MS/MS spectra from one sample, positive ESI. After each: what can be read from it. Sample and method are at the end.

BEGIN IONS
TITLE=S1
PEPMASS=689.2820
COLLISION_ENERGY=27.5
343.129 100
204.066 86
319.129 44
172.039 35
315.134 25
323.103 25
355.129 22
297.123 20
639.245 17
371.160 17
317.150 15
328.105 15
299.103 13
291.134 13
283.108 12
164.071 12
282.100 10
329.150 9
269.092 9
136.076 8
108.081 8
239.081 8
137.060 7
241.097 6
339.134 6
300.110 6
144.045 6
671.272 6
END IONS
Ranked ion formulas (unconfirmed): C36H41N4O10+, score 0.26. Low-mass fragments fit 136.076 C8H10NO+, 108.081 C7H10N+.

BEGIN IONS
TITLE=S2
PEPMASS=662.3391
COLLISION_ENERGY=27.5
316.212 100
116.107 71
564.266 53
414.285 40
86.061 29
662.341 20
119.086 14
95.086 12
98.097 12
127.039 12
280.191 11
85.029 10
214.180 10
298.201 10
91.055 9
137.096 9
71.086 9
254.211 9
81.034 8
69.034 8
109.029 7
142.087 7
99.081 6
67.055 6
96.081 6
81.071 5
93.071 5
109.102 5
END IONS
Ranked ion formulas (unconfirmed): C31H52NO14+, score 0.69. Under C31H52NO14+: fragments: 564.266 C25H42NO13+, 414.285 C22H40NO6+, 316.212 C16H30NO5+, 298.201 C16H28NO4+, 280.191 C16H26NO3+, 254.211 C15H28NO2+, 214.180 C12H24NO2+, 137.096 C9H13O+, 127.039 C6H7O3+, 119.086 C9H11+, 109.102 C8H13+, 109.029 C6H5O2+, 99.081 C6H11O+, 95.086 C7H11+, 93.071 C7H9+, 91.055 C7H7+, 85.029 C4H5O2+, 81.071 C6H9+, 81.034 C5H5O+, 71.086 C5H11+, 69.034 C4H5O+, 67.055 C5H7+.

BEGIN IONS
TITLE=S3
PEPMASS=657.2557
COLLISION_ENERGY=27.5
625.230 100 C34H33N4O8+ (CH4O lost)
607.219 80 C34H31N4O7+ (CH6O2 lost)
657.254 56 C35H37N4O9+ (precursor)
490.157 55
458.129 54
138.091 38 C8H12NO+
108.081 32 C7H10N+
639.246 31 C35H35N4O8+ (H2O lost)
180.102 30 C10H14NO2+
478.161 27 C25H24N3O7+ (C10H13NO2 lost)
249.103 21 C16H13N2O+
150.091 19 C9H12NO+
446.171 18 C25H24N3O5+
340.145 16 C22H18N3O+
597.233 15
500.182 15 C28H26N3O6+ (C7H11NO3 lost)
277.098 15 C17H13N2O2+
368.141 14 C23H18N3O2+
136.076 14 C8H10NO+
589.210 14 C34H29N4O6+ (CH8O3 lost)
412.123 13 C16H20N4O9+•
263.118 13 C17H15N2O+
120.081 13 C8H10N+
289.097 12 C18H13N2O2+
563.230 10
440.117 10
279.113 10 C17H15N2O2+
366.124 9 C23H16N3O2+
END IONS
Tentative composition C35H37N4O9+.

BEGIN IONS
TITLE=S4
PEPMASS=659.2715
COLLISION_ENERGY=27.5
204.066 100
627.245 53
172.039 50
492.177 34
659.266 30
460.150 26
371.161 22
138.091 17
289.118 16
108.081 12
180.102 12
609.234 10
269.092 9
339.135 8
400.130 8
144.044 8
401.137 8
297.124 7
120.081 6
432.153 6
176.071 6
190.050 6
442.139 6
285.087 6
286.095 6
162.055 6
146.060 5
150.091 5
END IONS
Ranked ion formulas (unconfirmed): C35H39N4O9+, score 0.47. Mass differences fit CH4O to 627.245. Low-mass fragments fit 150.091 C9H12NO+, 144.044 C9H6NO+, 138.091 C8H12NO+, 120.081 C8H10N+, 108.081 C7H10N+.

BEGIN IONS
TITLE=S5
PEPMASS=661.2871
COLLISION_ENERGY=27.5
164.071 100 C9H10NO2+
204.066 95 C11H10NO3+
136.076 71 C8H10NO+
162.055 68 C9H8NO2+
108.081 62 C7H10N+
122.060 58 C7H8NO+
172.039 55 C10H6NO2+
281.129 44 C17H17N2O2+
629.259 30
150.055 29 C8H8NO2+
164.107 26 C10H14NO+
190.050 24 C10H8NO3+
611.249 23
313.155 22 C18H21N2O3+
643.277 21 C35H39N4O8+ (H2O lost)
323.103 20 C18H15N2O4+
506.229 18 C28H32N3O6+ (C7H9NO3 lost)
307.108 18 C18H15N2O3+
661.284 17 C35H41N4O9+ (precursor)
146.060 16 C9H8NO+
323.140 15 C19H19N2O3+
166.086 15 C9H12NO2+
122.097 14 C8H12N+
339.135 14 C19H19N2O4+
430.175 14 C22H26N2O7+•
144.045 13 C9H6NO+
448.186 13 C22H28N2O8+•
355.166 13 C20H23N2O4+
END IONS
Ion C35H41N4O9+, likely [M+H]+ of C35H40N4O9; structure open. Likely class: Tetrapyrroles and derivatives.

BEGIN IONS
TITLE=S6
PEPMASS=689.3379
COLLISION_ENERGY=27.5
291.196 100 C18H27O3+
365.233 48 C21H33O5+
97.029 34 C5H5O2+
85.029 32 C4H5O2+
67.055 30 C5H7+
81.034 27 C5H5O+
61.029 26 C2H5O2+
69.034 26 C4H5O+
79.055 23 C6H7+
81.071 23 C6H9+
585.290 23
55.055 20 C4H7+
69.071 19 C5H9+
93.071 19 C7H9+
91.055 19 C7H7+
273.185 18 C18H25O2+
105.070 16 C8H9+
107.086 16 C8H11+
127.039 16 C6H7O3+
91.040 15 C3H7O3+
223.133 13 C13H19O3+
95.086 13 C7H11+
97.102 13 C7H13+
214.181 13
119.086 12 C9H11+
509.275 12 C27H41O9+ (C6H12O6 lost)
83.086 12 C6H11+
57.034 12 C3H5O+
END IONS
Tentative composition C33H53O15+.

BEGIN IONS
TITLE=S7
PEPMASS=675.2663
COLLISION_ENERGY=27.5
204.066 100 C11H10NO3+
172.039 47 C10H6NO2+
371.160 24 C20H23N2O5+
144.045 8 C9H6NO+
108.081 6 C7H10N+
138.091 5 C8H12NO+
311.102 4
162.055 4 C9H8NO2+
180.102 4
297.124 4
339.134 4
269.093 3
305.113 3
383.125 3
116.050 3
245.092 3
206.081 3
285.123 2
122.060 2
255.113 2
323.103 2
625.228 2
279.113 2
508.208 2
120.081 2
136.076 2
146.060 2
164.071 2
END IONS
Ion C35H39N4O10+, likely [M+H]+ of C35H38N4O10; structure open.
Structure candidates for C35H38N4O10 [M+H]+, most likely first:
C=CC1=C(C(=O)O)C(Cc2[nH]c(C3c4[nH]c(Cc5[nH]c(C=O)c(C)c5CCO)c(C)c4C(=O)C3C(=O)OC)c(CCC(=O)O)c2C)NC1=O (in silico), p=7%
CCc1c(Cc2[nH]c3c(c2C)C(=O)C(C(=O)OC)C3c2[nH]c(C=C3NC(=O)C(C(O)CO)=C3C)c(C)c2CCC(=O)O)[nH]c(C=O)c1C=O (in silico), p=3%
other, p=90%

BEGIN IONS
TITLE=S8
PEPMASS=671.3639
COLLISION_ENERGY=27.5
459.274 100 C27H39O6+
477.285 83 C27H41O7+ (C7H14O6 lost)
385.237 39 C24H33O4+
79.055 35 C6H7+
67.055 33 C5H7+
81.071 30 C6H9+
81.034 25 C5H5O+
55.055 25 C4H7+
97.102 25 C7H13+
367.227 24 C24H31O3+
91.055 22 C7H7+
95.050 21 C6H7O+
93.070 21 C7H9+
125.096 21 C8H13O+
107.050 19 C7H7O+
107.086 19 C8H11+
83.086 16 C6H11+
105.070 16 C8H9+
121.065 15 C8H9O+
109.102 12 C8H13+
267.159 12 C15H23O4+
95.086 11 C7H11+
145.065 11 C10H9O+
403.248 11 C24H35O5+
119.086 11 C9H11+
491.300 11 C28H43O7+ (C6H12O6 lost)
165.091 10 C10H13O2+
69.034 10 C4H5O+
END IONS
Ion C34H55O13+, likely [M+H]+ of C34H54O13; structure open.

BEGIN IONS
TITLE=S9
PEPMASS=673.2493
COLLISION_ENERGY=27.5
509.181 100 C28H29O9+ (C6H12O5 lost)
527.191 52 C28H31O10+ (C6H10O4 lost)
85.029 34 C4H5O2+
477.155 30 C27H25O8+ (C7H16O6 lost)
71.050 27 C4H7O+
303.050 26 C15H11O7+
302.042 22 C15H10O7+•
353.065 22
301.034 20 C15H9O7+
91.055 17 C7H7+
315.050 15 C16H11O7+
153.018 15 C7H5O4+
339.051 14 C18H11O7+
495.164 13
81.071 13 C6H9+
79.055 12 C6H7+
551.192 12 C30H31O10+ (C4H10O4 lost)
67.055 12 C5H7+
273.040 11 C14H9O6+
105.070 11 C8H9+
569.198 11
119.086 10 C9H11+
327.050 10 C17H11O7+
313.034 9
57.034 9 C3H5O+
93.070 9 C7H9+
245.044 9
69.034 8 C4H5O+
END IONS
Tentative composition C34H41O14+.

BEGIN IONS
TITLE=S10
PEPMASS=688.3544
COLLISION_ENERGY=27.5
214.180 100 C12H24NO2+
116.107 71 C6H14NO+
342.228 61 C18H32NO5+
440.301 48 C24H42NO6+
86.061 38 C4H8NO+
590.281 38 C27H44NO13+ (C6H10O lost)
462.234 32 C21H36NO10+
688.355 22 C33H54NO14+ (precursor)
191.107 15 C12H15O2+
127.039 12 C6H7O3+
85.029 11 C4H5O2+
69.034 10 C4H5O+
98.097 10 C6H12N+
81.071 9 C6H9+
173.096 9 C12H13O+
71.086 9 C5H11+
81.034 9 C5H5O+
145.101 9 C11H13+
196.170 9 C12H22NO+
324.217 9 C18H30NO4+
99.081 8 C6H11O+
107.050 8 C7H7O+
79.055 7 C6H7+
422.289 7
109.029 6 C6H5O2+
67.055 6 C5H7+
163.112 6 C11H15O+
96.081 5 C6H10N+
END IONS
Tentative composition C33H54NO14+.

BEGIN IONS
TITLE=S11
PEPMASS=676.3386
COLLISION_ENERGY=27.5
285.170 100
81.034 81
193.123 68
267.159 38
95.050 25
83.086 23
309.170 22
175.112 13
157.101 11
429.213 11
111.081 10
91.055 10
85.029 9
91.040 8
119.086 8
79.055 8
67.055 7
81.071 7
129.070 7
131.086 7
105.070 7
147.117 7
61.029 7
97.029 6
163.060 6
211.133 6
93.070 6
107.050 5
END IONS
Ranked ion formulas (unconfirmed): C28H54NO17+, score 0.89. Under C28H54NO17+: fragments: 309.170 C17H25O5+, 285.170 C15H25O5+, 267.159 C15H23O4+, 211.133 C12H19O3+, 193.123 C12H17O2+, 175.112 C12H15O+, 163.060 C6H11O5+, 157.101 C12H13+, 147.117 C11H15+, 131.086 C10H11+, 129.070 C10H9+, 119.086 C9H11+, 111.081 C7H11O+, 107.050 C7H7O+, 105.070 C8H9+, 97.029 C5H5O2+, 95.050 C6H7O+, 93.070 C7H9+, 91.055 C7H7+, 91.040 C3H7O3+, 85.029 C4H5O2+, 83.086 C6H11+, 81.071 C6H9+, 81.034 C5H5O+, 79.055 C6H7+, 67.055 C5H7+, 61.029 C2H5O2+.

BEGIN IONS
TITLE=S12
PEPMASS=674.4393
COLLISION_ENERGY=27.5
184.074 100 C5H15NO4P+
86.097 30 C5H12N+
125.000 19 C2H6O4P+
674.439 6 C35H65NO9P+ (precursor)
60.082 6 C3H10N+
71.074 3
98.985 3
104.108 2
67.055 1
83.050 1
END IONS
Tentative composition C35H65NO9P+.

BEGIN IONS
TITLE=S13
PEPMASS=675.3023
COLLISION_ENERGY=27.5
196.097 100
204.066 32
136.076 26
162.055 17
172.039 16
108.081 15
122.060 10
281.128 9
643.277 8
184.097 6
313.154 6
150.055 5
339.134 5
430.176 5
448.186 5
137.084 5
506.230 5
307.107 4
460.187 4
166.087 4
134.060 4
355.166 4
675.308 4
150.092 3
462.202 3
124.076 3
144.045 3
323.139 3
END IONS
Ranked ion formulas (unconfirmed): C37H47N4O4S2+, score 0.13. Low-mass fragments fit 136.076 C8H10NO+, 122.060 C7H8NO+, 108.081 C7H10N+.

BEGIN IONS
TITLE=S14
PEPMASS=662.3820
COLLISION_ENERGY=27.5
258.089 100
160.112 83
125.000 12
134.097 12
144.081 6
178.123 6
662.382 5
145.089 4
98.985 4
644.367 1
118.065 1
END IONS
Ranked ion formulas (unconfirmed): C36H57NO8P+, score 0.88. If right, neutral C36H56NO8P, [M+H]+. Under C36H57NO8P+: main product ions: 258.089 C11H17NO4P+, 178.123 C11H16NO+, 160.112 C11H14N+, 144.081 C10H10N+, 134.097 C9H12N+, 125.000 C2H6O4P+.

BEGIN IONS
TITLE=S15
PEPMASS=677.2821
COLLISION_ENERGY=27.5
148.076 100 C9H10NO+
166.087 57 C9H12NO2+
627.245 32 C34H35N4O8+ (CH6O2 lost)
106.066 22 C7H8N+
293.092 21 C17H13N2O3+
108.081 19 C7H10N+
478.198 18 C26H28N3O6+ (C9H13NO4 lost)
645.256 18 C34H37N4O9+ (CH4O lost)
122.060 18 C7H8NO+
311.103 17 C17H15N2O4+
138.091 16 C8H12NO+
436.187 16 C24H26N3O5+
162.055 14 C9H8NO2+
585.235 14 C32H33N4O7+ (C3H8O3 lost)
510.225 14 C27H32N3O7+ (C8H9NO3 lost)
297.124 13 C17H17N2O3+
265.097 12 C16H13N2O2+
434.209 11 C25H28N3O4+
150.055 11 C8H8NO2+
188.034 11 C10H6NO3+
418.177 10 C24H24N3O4+
269.129 10 C16H17N2O2+
313.118 10 C17H17N2O4+
295.108 10 C17H15N2O3+
267.113 10 C16H15N2O2+
253.098 9 C15H13N2O2+
164.071 9 C9H10NO2+
120.081 8 C8H10N+
END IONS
Ion C35H41N4O10+, likely [M+H]+ of C35H40N4O10; structure open. Likely class: Tetrapyrroles and derivatives.

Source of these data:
Organism listed for the study: Calystegia hederacea
Acquired on: Q Exactive
Project: Reference metabolome of Calystegia hederacea, several tissues, redundant spectra removed
